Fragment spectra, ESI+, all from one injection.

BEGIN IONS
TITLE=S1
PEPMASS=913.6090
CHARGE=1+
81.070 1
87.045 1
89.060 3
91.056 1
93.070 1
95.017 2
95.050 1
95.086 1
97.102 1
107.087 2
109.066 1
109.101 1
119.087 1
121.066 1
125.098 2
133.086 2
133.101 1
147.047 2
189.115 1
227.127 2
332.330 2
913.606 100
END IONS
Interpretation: Composition C44H90NaO17+; not identified further. Another ion of the same compound would help confirm this. Eluted at 326 s.

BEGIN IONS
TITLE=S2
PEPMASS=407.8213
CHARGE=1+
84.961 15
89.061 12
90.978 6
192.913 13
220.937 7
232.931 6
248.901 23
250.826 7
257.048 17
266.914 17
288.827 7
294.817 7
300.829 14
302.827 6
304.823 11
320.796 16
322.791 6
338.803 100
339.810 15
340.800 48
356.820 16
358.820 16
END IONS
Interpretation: Likely inorganic or metal-containing ion. Estimated probability 0.80. Eluted at 472 s.

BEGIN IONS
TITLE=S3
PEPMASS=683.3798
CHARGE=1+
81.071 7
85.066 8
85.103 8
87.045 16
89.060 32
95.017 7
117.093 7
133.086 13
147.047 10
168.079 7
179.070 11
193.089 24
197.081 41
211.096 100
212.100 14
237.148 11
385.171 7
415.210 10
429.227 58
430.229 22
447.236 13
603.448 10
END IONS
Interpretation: Fragments with one fitting formula: 133.086 C6H13O3+, 89.060 C4H9O2+. Often a marker: 89.060 (polyethylene glycol unit); isomers are possible. No confident formula. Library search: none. Eluted at 386 s.

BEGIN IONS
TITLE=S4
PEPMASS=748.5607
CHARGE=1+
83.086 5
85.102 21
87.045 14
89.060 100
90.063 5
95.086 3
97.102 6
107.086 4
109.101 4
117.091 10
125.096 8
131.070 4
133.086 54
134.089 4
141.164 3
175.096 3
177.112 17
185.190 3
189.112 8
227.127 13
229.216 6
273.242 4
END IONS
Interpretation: Fragments with one fitting formula: 117.091 C6H13O2+, 97.102 C7H13+, 89.060 C4H9O2+, 87.045 C4H7O2+, 85.102 C6H13+, 83.086 C6H11+. Often a marker: 89.060 (polyethylene glycol unit); isomers are possible. Candidate ion formulas, none certain: C40H78NO11+ (94% of fragment height). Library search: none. Eluted at 317 s.

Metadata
Listed for the study as a whole: Homo sapiens, environmental samples
MS platform: Orbitrap (Q-Exactive)
Preparation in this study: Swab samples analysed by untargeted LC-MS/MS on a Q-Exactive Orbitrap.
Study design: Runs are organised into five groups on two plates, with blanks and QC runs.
Material: swab
